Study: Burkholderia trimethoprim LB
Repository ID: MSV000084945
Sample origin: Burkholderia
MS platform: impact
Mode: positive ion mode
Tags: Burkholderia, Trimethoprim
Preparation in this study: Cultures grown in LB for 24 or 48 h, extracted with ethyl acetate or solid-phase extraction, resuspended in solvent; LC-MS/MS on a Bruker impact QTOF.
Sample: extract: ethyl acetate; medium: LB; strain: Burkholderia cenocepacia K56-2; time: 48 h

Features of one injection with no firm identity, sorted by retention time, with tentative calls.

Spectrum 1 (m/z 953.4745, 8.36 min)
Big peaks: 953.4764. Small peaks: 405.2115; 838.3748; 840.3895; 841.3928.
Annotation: Likely formula C48H66N8O11 ([M+Na]+, ion C48H66N8NaO11+). Another ion of the same compound would help confirm this.

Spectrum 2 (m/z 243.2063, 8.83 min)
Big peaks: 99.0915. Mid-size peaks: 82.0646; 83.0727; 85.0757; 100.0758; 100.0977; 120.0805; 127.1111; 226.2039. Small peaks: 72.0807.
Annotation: Tentative composition C13H27N2O2+.

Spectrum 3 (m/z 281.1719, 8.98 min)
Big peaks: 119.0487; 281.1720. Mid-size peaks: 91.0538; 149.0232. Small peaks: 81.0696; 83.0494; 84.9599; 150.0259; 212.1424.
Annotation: Formula candidates: C14H26NaO4+ (score 0.08, explains 77%). Low-mass fragments fit 83.0494 C5H7O+, 81.0696 C6H9+.

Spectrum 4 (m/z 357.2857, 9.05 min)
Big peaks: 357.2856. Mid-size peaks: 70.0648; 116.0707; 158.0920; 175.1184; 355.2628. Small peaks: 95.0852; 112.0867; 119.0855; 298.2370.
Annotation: Ion formula C18H37N4O3+; adduct and structure open.

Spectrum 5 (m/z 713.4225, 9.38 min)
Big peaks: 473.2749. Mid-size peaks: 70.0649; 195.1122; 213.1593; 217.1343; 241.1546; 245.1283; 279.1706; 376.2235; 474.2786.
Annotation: Low-mass fragments fit 70.0649 C4H8N+.

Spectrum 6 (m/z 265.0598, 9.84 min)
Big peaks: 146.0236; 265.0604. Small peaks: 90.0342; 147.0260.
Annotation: Tentative composition C15H9N2O3+.

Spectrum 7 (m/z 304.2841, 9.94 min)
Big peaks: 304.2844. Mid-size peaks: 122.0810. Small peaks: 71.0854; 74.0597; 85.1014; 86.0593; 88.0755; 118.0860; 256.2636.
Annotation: [M+H]+ of C17H37NO3; a weak lead is N,N-bis(2-hydroxyethyl)tridecan-1-amine oxide, CCCCCCCCCCCCC[N+]([O-])(CCO)CCO or something close to it. Class: Organonitrogen compounds.
Candidates for C17H37NO3 [M+H]+, with the chance of each: N,N-bis(2-hydroxyethyl)tridecan-1-amine oxide, CCCCCCCCCCCCC[N+]([O-])(CCO)CCO 0.63; none of these 0.37

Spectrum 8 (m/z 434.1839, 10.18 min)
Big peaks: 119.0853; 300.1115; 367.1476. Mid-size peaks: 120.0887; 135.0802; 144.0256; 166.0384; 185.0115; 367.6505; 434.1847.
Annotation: Low-mass fragments fit 119.0853 C9H11+.

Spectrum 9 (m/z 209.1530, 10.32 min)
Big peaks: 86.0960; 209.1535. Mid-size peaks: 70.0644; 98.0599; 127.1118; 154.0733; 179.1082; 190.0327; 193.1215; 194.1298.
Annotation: Low-mass fragments fit 86.0960 C5H12N+.

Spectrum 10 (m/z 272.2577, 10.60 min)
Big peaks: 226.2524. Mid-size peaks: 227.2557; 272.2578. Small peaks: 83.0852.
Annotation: [M+H]+ of C16H33NO2; a weak lead is 2-aminohexadecanoic acid, CCCCCCCCCCCCCCC(N)C(=O)O or something close to it. Class: Carboxylic acids and derivatives.
Candidates for C16H33NO2 [M+H]+, with the chance of each: 2-aminohexadecanoic acid, CCCCCCCCCCCCCCC(N)C(=O)O 0.53; none of these 0.47

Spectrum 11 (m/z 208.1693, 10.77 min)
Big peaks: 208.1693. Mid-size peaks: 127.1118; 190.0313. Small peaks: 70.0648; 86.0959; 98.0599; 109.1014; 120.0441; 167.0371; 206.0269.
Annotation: Tentative composition C13H22NO+.

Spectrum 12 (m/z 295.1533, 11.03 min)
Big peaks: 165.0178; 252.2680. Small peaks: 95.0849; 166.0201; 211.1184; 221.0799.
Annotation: Likely formula C16H22O5 ([M+H]+, ion C16H23O5+).
Candidates for C16H22O5 [M+H]+, with the chance of each: dibutyl 4-hydroxybenzene-1,2-dicarboxylate, CCCCOC(=O)c1ccc(O)cc1C(=O)OCCCC 0.08; dibutyl 3-hydroxybenzene-1,2-dicarboxylate, CCCCOC(=O)c1cccc(O)c1C(=O)OCCCC (in silico) 0.04; CC(C)COC(=O)c1cccc(O)c1C(=O)OCC(C)C (in silico) 0.03; none of these 0.85

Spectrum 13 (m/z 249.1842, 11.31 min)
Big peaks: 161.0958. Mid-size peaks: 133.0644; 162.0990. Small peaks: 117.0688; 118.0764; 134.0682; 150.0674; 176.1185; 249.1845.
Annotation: Likely formula C16H24O2 ([M+H]+, ion C16H25O2+).

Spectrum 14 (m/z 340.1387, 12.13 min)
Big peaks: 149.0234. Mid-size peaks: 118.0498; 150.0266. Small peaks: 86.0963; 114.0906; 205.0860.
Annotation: Tentative composition C16H22NO7+.

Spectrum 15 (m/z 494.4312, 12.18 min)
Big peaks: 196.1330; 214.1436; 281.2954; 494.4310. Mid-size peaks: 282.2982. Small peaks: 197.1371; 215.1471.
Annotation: Formula candidates: C29H56N3O3+ (score 0.35, explains 72%).

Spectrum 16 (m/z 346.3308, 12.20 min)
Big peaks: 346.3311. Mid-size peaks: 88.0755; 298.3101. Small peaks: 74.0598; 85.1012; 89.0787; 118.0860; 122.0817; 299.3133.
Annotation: [M+H]+ of C20H43NO3; a weak lead is N,N-bis(2-hydroxyethyl)hexadecan-1-amine oxide, CCCCCCCCCCCCCCCC[N+]([O-])(CCO)CCO or something close to it.
Candidates for C20H43NO3 [M+H]+, with the chance of each: N,N-bis(2-hydroxyethyl)hexadecan-1-amine oxide, CCCCCCCCCCCCCCCC[N+]([O-])(CCO)CCO 0.58; none of these 0.42

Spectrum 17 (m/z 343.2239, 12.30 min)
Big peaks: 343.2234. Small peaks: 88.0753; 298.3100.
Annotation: Ion formula C20H32NaO3+; adduct and structure open. A better scan would help confirm this.

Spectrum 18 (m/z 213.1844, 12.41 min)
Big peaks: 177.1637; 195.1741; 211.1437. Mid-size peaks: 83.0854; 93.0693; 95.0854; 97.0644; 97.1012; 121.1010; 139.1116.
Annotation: Mass differences fit H2O to 195.1741, 2 H2O to 177.1637. Low-mass fragments fit 97.1012 C7H13+, 95.0854 C7H11+, 83.0854 C6H11+.

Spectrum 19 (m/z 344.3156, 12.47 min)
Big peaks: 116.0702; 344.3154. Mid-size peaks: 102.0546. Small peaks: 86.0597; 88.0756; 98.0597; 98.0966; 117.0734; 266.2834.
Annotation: [M+H]+ of C20H41NO3; probably CCCCCCCCCCCCCCCCNC(C(=O)O)C(C)O or a near isomer.
Candidates for C20H41NO3 [M+H]+, with the chance of each: CCCCCCCCCCCCCCCCNC(C(=O)O)C(C)O 0.84; none of these 0.16

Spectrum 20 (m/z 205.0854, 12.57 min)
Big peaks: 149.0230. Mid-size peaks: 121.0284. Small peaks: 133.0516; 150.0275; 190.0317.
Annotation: Likely formula C12H12O3 ([M+H]+, ion C12H13O3+).

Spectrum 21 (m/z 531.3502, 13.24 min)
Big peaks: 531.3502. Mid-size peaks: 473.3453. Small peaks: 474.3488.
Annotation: [M+Na]+ of C26H52O9; probably CCCCCCCCCCCCOCCOCCOCCOCCOCCOCCOCC(=O)O or a near isomer. Class: Carboxylic acids and derivatives.
Candidates for C26H52O9 [M+Na]+, with the chance of each: CCCCCCCCCCCCOCCOCCOCCOCCOCCOCCOCC(=O)O 0.70; none of these 0.30

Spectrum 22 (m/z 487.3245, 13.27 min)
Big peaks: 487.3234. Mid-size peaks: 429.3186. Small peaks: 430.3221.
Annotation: [M+Na]+ of C24H48O8; probably 3,6,9,12,15,18-Hexaoxatriacontanoic acid, CCCCCCCCCCCCOCCOCCOCCOCCOCCOCC(=O)O or a near isomer.
Candidates for C24H48O8 [M+Na]+, with the chance of each: 3,6,9,12,15,18-Hexaoxatriacontanoic acid, CCCCCCCCCCCCOCCOCCOCCOCCOCCOCC(=O)O 0.75; none of these 0.25

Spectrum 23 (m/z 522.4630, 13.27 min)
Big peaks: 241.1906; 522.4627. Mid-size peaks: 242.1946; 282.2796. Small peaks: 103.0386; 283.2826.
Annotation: Formula candidates: C31H60N3O3+ (score 0.23, explains 73%).

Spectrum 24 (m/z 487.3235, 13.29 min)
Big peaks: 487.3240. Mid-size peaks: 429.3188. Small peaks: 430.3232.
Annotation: [M+Na]+ of C24H48O8; probably 3,6,9,12,15,18-Hexaoxatriacontanoic acid, CCCCCCCCCCCCOCCOCCOCCOCCOCCOCC(=O)O or a near isomer. Class: Carboxylic acids and derivatives.
Candidates for C24H48O8 [M+Na]+, with the chance of each: 3,6,9,12,15,18-Hexaoxatriacontanoic acid, CCCCCCCCCCCCOCCOCCOCCOCCOCCOCC(=O)O 0.75; none of these 0.25

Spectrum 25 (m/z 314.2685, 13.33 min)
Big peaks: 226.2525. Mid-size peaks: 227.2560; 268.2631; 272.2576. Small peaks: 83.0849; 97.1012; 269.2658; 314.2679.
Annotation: [M+H]+ of C18H35NO3; a weak lead is 2-acetamidohexadecanoic acid, CCCCCCCCCCCCCCC(NC(C)=O)C(=O)O or something close to it. Class: Carboxylic acids and derivatives.
Candidates for C18H35NO3 [M+H]+, with the chance of each: 2-acetamidohexadecanoic acid, CCCCCCCCCCCCCCC(NC(C)=O)C(=O)O 0.68; 2-acetamido-4-hexyldecanoic acid, CCCCCCC(CCCCCC)CC(NC(C)=O)C(=O)O 0.04; none of these 0.28

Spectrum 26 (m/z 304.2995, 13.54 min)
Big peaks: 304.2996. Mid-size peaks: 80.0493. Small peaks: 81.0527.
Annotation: Cetylpyridinium, CCCCCCCCCCCCCCCC[n+]1ccccc1 or a close isomer (C21H38N, [M]+). Class: Pyridines and derivatives.
Candidates for C21H38N [M]+, with the chance of each: Cetylpyridinium, CCCCCCCCCCCCCCCC[n+]1ccccc1 0.91; none of these 0.09

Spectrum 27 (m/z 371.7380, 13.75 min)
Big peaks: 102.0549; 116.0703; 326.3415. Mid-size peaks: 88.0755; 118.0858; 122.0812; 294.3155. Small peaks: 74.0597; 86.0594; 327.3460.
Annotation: Low-mass fragments fit 122.0812 C4H12NO3+, 118.0858 C5H12NO2+, 116.0703 C5H10NO2+, 102.0549 C4H8NO2+, 88.0755 C4H10NO+.

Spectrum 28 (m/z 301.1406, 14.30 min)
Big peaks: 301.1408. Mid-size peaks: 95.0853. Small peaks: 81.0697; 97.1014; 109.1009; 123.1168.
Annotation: Formula candidates: C11H26O7P+ (score 0.36, explains 100%); C13H21N2O6+ (score 0.15, explains 100%). Low-mass fragments fit 123.1168 C9H15+, 109.1009 C8H13+, 97.1014 C7H13+, 95.0853 C7H11+, 81.0697 C6H9+.

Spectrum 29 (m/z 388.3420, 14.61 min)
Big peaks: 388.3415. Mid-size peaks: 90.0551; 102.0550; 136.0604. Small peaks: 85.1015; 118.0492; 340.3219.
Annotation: Likely formula C22H45NO4 ([M+H]+, ion C22H46NO4+).
Candidates for C22H45NO4 [M+H]+, with the chance of each: CCCCCCCCCCCCCCCCCC[N+]([O-])(CCO)CC(=O)O (in silico) 0.13; none of these 0.87

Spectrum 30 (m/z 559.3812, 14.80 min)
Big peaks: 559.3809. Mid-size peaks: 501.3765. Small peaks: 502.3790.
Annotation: [M+Na]+ of C28H56O9; a weak lead is CCCCCCCCCCCCCCOCCOCCOCCOCCOCCOCCOCC(=O)O or something close to it.
Candidates for C28H56O9 [M+Na]+, with the chance of each: CCCCCCCCCCCCCCOCCOCCOCCOCCOCCOCCOCC(=O)O 0.41; CCCCCCCCCCCCC(C)OCCOCCOCCOCCOCCOCCOCC(=O)O 0.05; none of these 0.54

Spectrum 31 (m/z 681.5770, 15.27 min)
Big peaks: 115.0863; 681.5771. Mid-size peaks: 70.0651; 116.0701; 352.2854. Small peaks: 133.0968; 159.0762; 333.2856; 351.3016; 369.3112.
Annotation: [M+H]+ of C40H76N2O6; a weak lead is CCCCCCCCCCCCCC(CC(=O)NC(CCCN)C(=O)O)OC(=O)CC(O)CCCCCCCC1CC1CCCCCC or something close to it.
Candidates for C40H76N2O6 [M+H]+, with the chance of each: CCCCCCCCCCCCCC(CC(=O)NC(CCCN)C(=O)O)OC(=O)C(O)CCCCCCCCC1CC1CCCCCC 0.30; CCCCCCCCCCCCCC(CC(=O)NC(CCCN)C(=O)O)OC(=O)CC(O)CCCCCCCC1CC1CCCCCC 0.30; none of these 0.40

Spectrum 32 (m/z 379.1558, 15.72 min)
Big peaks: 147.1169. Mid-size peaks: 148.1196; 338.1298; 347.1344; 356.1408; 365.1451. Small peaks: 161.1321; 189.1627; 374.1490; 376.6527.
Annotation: Low-mass fragments fit 161.1321 C12H17+, 147.1169 C11H15+.

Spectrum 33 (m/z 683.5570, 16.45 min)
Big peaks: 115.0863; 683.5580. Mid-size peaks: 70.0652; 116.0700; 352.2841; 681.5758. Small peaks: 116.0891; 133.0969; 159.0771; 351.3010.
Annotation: Formula candidates: C39H75N2O7+ (score 0.31, explains 83%). Low-mass fragments fit 133.0969 C5H13N2O2+, 116.0700 C5H10NO2+, 115.0863 C5H11N2O+, 70.0652 C4H8N+.

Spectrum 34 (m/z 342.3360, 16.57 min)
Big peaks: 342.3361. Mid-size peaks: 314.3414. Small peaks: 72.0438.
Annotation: Ion formula C21H44NO2+; adduct and structure open.
